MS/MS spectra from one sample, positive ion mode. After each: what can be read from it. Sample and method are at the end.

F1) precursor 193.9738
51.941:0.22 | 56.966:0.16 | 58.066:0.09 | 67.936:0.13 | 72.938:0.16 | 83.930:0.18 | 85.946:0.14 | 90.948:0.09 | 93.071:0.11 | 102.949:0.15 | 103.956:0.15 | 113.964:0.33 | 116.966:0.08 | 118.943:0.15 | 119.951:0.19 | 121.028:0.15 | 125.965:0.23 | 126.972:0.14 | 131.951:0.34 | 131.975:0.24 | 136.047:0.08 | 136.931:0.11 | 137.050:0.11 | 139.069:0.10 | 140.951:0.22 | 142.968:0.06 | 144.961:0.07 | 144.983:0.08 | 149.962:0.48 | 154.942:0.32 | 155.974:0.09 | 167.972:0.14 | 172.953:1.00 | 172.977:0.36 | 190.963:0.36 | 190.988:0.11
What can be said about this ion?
Likely inorganic or metal-containing ion. Confidence 0.65. Retention 2.0 min.

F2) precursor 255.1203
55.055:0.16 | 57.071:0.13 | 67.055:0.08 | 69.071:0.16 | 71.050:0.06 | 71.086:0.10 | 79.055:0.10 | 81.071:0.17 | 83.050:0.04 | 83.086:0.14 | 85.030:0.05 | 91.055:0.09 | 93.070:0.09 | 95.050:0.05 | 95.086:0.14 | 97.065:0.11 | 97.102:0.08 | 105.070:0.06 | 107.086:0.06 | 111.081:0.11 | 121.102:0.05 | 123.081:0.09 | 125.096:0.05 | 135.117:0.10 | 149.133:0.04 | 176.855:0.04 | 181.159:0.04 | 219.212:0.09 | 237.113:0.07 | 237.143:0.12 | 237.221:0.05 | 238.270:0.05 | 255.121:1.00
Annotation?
Low-mass fragments fit 111.081 C7H11O+, 105.070 C8H9+, 97.102 C7H13+, 97.065 C6H9O+, 95.086 C7H11+, 93.070 C7H9+, 91.055 C7H7+, 85.030 C4H5O2+, 83.086 C6H11+, 83.050 C5H7O+, 81.071 C6H9+, 79.055 C6H7+, 71.086 C5H11+, 71.050 C4H7O+, 69.071 C5H9+, 67.055 C5H7+, 57.071 C4H9+, 55.055 C4H7+. Ranked ion formulas (unconfirmed): C11H20NaO5+, score 0.10. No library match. Retention 2.4 min.

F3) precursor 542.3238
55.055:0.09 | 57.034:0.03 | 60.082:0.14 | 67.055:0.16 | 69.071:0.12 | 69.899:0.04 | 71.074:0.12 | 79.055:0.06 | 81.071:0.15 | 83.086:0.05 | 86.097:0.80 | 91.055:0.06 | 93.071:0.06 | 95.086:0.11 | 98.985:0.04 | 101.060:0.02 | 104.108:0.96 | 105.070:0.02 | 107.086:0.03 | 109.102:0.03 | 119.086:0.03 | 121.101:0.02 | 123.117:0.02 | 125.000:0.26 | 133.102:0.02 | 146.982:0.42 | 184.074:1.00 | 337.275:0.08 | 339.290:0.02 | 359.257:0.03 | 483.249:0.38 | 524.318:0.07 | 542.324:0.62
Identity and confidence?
Ion formula probably C26H50NNaO7P+. Likely class: Glycerophospholipids. Confidence 0.84. Retention 2.9 min.
Annotated peaks: 542.324: C26H50NNaO7P+ (precursor) | 483.249: C23H41NaO7P+ loss of C3H9N | 337.275: C21H37O3+ | 146.982: C2H5NaO4P+ | 104.108: C5H14NO+ | 95.086: C7H11+ | 93.071: C7H9+ | 91.055: C7H7+ | 86.097: C5H12N+ | 83.086: C6H11+ | 81.071: C6H9+ | 79.055: C6H7+ | 69.071: C5H9+ | 67.055: C5H7+ | 60.082: C3H10N+ | 55.055: C4H7+

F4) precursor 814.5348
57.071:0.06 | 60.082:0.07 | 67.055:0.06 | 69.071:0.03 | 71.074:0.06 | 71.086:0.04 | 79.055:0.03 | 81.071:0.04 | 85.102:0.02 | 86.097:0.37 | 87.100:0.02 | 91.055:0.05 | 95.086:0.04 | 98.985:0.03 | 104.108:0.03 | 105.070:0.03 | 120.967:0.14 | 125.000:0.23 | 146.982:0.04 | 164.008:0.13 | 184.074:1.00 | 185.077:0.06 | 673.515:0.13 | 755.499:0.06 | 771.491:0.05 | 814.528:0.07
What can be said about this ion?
Ion formula probably C45H78NNaO8P+. Likely class: Glycerophospholipids. Another ion of the same compound would help confirm this. Confidence 0.85. Retention 4.0 min.
Annotated peaks: 755.499: C43H73NaO7P+ loss of C2H5NO | 164.008: C2H8NNaO4P+ | 91.055: C7H7+ | 86.097: C5H12N+ | 81.071: C6H9+ | 71.086: C5H11+ | 67.055: C5H7+ | 60.082: C3H10N+ | 57.071: C4H9+

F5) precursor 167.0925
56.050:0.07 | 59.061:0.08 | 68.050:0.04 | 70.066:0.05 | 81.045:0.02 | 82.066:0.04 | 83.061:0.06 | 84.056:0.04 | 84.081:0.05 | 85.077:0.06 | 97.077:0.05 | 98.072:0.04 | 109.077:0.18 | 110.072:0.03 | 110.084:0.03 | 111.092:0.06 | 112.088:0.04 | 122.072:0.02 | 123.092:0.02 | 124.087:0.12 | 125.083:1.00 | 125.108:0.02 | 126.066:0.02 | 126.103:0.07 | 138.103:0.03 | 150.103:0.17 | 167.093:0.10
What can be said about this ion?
C7H11N4O+; most likely C7H10N4O as [M+H]+. No structure assigned. Likely class: Organonitrogen compounds. Confidence 0.90. Retention 4.5 min.
Chance of each structure for C7H10N4O [M+H]+: 0.09 CC(=O)Nc1nc(C)nc(C)n1 (in silico) | 0.05 CC(=O)Nc1nnc(C)c(C)n1 (in silico) | 0.04 N-(4-amino-2-methylpyrimidin-5-yl)acetamide, CC(=O)Nc1cnc(C)nc1N | 0.82 none of these
Annotated peaks: 167.093: C7H11N4O+ (precursor) | 125.083: C5H9N4+ loss of C2H2O | 124.087: C6H10N3+ loss of HNCO | 111.092: C6H11N2+ loss of CN2O | 109.077: C6H9N2+ loss of CH2N2O | 98.072: C4H8N3+ loss of C3H3NO | 97.077: C5H9N2+ loss of C2H2N2O | 85.077: C4H9N2+ loss of C3H2N2O | 84.081: C5H10N+ loss of C2HN3O | 84.056: C3H6N3+ loss of C4H5NO | 83.061: C4H7N2+ loss of C3H4N2O | 82.066: C5H8N+ loss of C2H3N3O | 70.066: C4H8N+ loss of C3H3N3O | 68.050: C4H6N+ loss of C3H5N3O | 59.061: C2H7N2+ | 56.050: C3H6N+

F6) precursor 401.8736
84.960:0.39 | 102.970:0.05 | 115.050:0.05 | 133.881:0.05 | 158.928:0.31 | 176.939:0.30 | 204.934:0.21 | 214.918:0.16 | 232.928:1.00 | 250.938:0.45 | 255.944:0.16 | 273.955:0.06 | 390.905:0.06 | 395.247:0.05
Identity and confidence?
Likely inorganic or metal-containing ion. Confidence 0.80. Retention 6.2 min.

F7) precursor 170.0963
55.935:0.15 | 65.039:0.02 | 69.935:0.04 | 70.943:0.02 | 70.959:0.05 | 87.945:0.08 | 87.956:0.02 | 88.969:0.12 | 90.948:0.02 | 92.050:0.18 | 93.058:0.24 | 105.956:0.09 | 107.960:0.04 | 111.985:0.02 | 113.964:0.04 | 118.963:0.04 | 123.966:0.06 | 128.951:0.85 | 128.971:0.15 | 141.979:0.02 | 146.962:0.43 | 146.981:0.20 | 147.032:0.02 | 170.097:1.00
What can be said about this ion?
The ion is C12H12N+. Much of the strong signal is not assigned to this ion. Retention 6.7 min.

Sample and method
MS platform: Q Exactive Plus
Method: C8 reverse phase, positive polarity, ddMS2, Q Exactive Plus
Run type: pooled QC
Study: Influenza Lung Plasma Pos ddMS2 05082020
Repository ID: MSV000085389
